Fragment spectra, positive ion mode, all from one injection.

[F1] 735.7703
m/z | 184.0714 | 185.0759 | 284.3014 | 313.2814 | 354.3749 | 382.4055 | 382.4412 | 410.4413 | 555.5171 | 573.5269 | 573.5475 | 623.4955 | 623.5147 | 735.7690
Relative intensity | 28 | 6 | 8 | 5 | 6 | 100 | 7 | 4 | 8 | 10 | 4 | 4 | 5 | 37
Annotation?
Formula candidates: C48H99N2O2+ (score 0.28, explains 35%). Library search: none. Observed at 338 s.

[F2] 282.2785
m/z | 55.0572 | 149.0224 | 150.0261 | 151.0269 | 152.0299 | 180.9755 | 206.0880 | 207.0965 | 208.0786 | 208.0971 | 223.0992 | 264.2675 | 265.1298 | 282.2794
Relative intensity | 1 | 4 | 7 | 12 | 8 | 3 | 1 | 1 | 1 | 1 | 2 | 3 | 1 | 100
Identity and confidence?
Ion formula probably C18H36NO+. Observed at 242 s.

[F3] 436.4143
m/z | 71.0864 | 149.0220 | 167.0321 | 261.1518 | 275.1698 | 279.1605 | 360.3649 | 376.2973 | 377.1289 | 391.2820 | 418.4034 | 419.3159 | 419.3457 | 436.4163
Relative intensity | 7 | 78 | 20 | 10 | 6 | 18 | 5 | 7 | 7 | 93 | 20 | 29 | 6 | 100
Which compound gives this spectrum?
Losses from the precursor: H2O to 418.4034. Small ions: 71.0864 C5H11+. Formula: undetermined. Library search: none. Observed at 263 s.

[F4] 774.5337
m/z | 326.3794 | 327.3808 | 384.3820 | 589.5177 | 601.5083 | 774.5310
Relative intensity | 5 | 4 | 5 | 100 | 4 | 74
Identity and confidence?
Ion formula probably C41H77NO10P+. Likely class: Glycerophospholipids. Confidence 0.72. Observed at 338 s.
Assigned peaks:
  326.3794: C22H48N+
  384.3820: C24H50NO2+
  589.5177: C38H69O4+
  774.5310: precursor

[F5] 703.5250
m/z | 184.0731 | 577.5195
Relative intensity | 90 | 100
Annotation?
Formula candidates: C39H76O8P+ (score 0.36, explains 89%). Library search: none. Observed at 378 s.

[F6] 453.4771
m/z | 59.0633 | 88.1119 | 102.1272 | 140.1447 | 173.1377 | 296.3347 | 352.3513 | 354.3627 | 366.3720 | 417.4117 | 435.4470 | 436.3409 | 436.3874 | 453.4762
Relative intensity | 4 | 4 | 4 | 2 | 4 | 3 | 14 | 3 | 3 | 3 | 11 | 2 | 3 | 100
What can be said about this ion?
Small ions: 102.1272 C6H16N+, 88.1119 C5H14N+. Formula: undetermined. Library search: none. Observed at 292 s.

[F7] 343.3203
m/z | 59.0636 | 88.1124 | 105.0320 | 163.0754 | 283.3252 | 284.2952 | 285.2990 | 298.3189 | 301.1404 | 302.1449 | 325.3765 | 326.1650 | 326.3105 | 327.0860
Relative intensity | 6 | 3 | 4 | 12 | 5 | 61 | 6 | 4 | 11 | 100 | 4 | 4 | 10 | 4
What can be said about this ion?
Ion formula probably C21H43O3+. Another ion of the same compound would help confirm this. Some main peaks are unassigned, so the spectrum may be mixed. Observed at 211 s.

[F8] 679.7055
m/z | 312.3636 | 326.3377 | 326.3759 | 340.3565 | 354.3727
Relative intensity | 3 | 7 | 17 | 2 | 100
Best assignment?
Formula candidates: C44H91N2O2+ (score 0.17, explains 87%). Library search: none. Observed at 335 s.

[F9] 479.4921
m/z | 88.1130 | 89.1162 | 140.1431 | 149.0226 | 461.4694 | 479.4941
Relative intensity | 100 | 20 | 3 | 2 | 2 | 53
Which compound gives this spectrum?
Ion formula probably C31H63N2O+. Confidence 0.62. Observed at 294 s.
Assigned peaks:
  88.1130: C5H14N+
  479.4941: precursor

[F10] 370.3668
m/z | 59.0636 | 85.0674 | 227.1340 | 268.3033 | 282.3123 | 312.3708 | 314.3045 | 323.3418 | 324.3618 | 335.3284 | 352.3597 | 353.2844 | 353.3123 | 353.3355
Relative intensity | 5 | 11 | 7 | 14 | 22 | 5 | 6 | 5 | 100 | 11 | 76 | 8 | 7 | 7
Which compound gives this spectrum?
The ion is C23H48NO2+. Observed at 324 s.

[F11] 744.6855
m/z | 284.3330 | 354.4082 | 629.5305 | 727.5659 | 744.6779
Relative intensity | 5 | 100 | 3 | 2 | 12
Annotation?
Formula candidates: C48H90NO4+ (score 0.63, explains 62%). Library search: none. Observed at 251 s.

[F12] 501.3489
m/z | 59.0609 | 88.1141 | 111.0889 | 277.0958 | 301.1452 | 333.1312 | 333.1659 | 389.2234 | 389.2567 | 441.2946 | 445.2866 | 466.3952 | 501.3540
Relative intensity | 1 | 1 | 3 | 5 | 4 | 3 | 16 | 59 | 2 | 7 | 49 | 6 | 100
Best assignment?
Losses from the precursor: C4H8 to 445.2866. Formula candidates: C33H45N2O2+ (score 0.08, explains 61%). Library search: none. Observed at 322 s.

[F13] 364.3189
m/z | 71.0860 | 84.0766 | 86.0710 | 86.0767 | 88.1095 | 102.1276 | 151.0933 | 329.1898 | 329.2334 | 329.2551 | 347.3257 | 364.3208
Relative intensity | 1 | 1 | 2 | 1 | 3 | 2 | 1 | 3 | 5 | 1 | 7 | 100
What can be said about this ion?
Small ions: 102.1276 C6H16N+, 71.0860 C5H11+. Formula: undetermined. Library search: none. Observed at 332 s.

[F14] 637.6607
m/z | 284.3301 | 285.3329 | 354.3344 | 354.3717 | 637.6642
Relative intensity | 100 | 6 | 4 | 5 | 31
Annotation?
Formula candidates: C41H85N2O2+ (score 0.32, explains 87%). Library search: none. Observed at 251 s.

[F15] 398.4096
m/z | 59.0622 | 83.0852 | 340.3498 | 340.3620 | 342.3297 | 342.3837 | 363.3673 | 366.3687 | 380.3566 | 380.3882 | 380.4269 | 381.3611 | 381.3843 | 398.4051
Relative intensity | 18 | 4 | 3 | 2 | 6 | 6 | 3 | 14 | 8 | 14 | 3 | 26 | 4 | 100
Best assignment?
Losses from the precursor: NH3 to 381.3843. Small ions: 83.0852 C6H11+. Formula: undetermined. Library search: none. Observed at 309 s.

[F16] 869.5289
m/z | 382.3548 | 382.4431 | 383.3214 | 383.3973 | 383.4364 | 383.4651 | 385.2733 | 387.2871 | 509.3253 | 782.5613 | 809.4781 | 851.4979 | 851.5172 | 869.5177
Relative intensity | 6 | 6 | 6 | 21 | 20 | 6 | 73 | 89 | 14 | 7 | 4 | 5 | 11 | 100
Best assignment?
Ion formula probably C50H78O10P+. Another ion of the same compound would help confirm this. Confidence 0.78. Observed at 298 s.
Assigned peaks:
  387.2871: C25H39O3+
  809.4781: C47H70O9P+ loss of C3H8O
  851.5172: C50H76O9P+ loss of H2O

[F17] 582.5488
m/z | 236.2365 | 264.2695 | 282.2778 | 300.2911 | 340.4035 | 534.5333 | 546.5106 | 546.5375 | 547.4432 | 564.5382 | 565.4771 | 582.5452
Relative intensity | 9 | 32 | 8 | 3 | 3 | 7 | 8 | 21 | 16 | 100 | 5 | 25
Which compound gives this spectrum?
The ion is C36H72NO4+. A better scan would help confirm this. Observed at 398 s.

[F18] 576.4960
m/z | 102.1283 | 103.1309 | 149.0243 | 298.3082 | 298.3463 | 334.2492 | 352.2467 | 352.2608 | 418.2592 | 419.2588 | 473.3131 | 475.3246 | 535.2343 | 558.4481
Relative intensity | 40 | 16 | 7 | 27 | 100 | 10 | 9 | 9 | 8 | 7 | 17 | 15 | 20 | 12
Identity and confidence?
Small ions: 102.1283 C6H16N+. Formula candidates: C36H66NO4+ (score 0.23, explains 42%). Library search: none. Observed at 276 s.

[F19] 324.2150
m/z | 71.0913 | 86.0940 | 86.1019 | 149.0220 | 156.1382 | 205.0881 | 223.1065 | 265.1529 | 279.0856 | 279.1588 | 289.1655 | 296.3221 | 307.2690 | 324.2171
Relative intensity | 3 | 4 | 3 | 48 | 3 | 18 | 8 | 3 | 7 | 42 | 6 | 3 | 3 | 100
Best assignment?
Ion formula probably C18H30NO4+. A better scan would help confirm this. Confidence 0.87. Observed at 268 s.
Assigned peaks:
  149.0220: C8H5O3+
  156.1382: C9H18NO+
  279.1588: C16H23O4+ loss of C2H7N
  324.2171: precursor

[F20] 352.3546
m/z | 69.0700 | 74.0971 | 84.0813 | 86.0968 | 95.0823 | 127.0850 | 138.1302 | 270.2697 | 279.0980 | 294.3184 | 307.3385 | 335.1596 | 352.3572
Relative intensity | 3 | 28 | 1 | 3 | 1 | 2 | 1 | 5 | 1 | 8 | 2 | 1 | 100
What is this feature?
Small ions: 86.0968 C5H12N+, 74.0971 C4H12N+, 69.0700 C5H9+. Formula: undetermined. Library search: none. Observed at 247 s.

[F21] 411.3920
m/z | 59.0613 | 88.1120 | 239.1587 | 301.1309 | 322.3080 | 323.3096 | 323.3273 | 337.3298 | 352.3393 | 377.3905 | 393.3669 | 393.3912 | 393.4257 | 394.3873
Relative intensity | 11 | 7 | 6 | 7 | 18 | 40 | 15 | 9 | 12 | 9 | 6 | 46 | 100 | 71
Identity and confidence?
Ion formula probably C25H51N2O2+. Another ion of the same compound would help confirm this. Observed at 325 s.

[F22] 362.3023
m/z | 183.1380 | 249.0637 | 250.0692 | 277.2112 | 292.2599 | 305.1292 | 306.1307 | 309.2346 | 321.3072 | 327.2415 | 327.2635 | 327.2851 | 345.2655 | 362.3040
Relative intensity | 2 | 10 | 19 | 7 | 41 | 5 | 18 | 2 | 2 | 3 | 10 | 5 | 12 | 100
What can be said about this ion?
Ion formula probably C21H41NNaO2+. Another ion of the same compound would help confirm this. Observed at 275 s.

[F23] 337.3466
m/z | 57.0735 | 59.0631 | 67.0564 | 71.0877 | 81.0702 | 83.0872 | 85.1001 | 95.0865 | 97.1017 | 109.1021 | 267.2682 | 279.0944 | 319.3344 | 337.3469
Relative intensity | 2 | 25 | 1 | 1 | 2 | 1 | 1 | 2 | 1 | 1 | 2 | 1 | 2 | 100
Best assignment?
Ion formula probably C23H45O+. Another ion of the same compound would help confirm this. Observed at 291 s.

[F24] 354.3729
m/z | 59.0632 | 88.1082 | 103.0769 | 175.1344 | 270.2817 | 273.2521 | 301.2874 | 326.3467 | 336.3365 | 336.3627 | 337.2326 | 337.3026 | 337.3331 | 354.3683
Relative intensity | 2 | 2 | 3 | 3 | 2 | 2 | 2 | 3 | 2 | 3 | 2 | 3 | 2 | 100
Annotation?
Losses from the precursor: H2O to 336.3627. Formula: undetermined. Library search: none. Observed at 242 s.

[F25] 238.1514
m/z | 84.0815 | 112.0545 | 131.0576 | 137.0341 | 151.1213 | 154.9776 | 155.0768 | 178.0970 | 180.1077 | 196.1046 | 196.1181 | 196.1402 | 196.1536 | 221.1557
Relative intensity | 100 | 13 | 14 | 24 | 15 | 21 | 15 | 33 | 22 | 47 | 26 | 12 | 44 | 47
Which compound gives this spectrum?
Losses from the precursor: C2H2O to 196.1402, C3H6 to 196.1046. Small ions: 84.0815 C5H10N+. Formula: undetermined. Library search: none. Observed at 229 s.

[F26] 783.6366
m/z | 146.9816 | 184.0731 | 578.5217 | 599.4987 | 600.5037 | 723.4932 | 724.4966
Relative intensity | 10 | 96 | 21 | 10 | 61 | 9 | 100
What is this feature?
The ion is C45H88N2O6P+. Observed at 407 s.

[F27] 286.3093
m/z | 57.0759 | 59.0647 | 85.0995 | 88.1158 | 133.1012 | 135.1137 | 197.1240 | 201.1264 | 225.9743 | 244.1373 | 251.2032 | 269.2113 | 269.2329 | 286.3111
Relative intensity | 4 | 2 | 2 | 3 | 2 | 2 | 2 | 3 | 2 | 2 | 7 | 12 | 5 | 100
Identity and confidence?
Formula: undetermined. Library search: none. Observed at 273 s.

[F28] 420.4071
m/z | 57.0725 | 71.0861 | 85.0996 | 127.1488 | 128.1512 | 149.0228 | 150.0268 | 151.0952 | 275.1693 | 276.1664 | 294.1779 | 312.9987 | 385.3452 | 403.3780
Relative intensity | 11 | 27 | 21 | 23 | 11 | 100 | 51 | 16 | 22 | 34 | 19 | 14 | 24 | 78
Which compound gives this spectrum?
Ion C24H54NO4+, likely [M+NH4]+ of C24H50O4; structure open. Observed at 285 s.

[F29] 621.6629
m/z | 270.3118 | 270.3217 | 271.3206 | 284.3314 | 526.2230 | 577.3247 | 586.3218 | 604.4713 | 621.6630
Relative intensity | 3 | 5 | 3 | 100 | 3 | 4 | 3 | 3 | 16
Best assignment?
Formula candidates: C41H85N2O+ (score 0.10, explains 39%). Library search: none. Observed at 274 s.

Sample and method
Source: Mus musculus
Sample metadata: time: 24 weeks of age; treatment: high-fat diet, diet reversed to control; material: sciatic nerve; strain: C57BL/6
Title: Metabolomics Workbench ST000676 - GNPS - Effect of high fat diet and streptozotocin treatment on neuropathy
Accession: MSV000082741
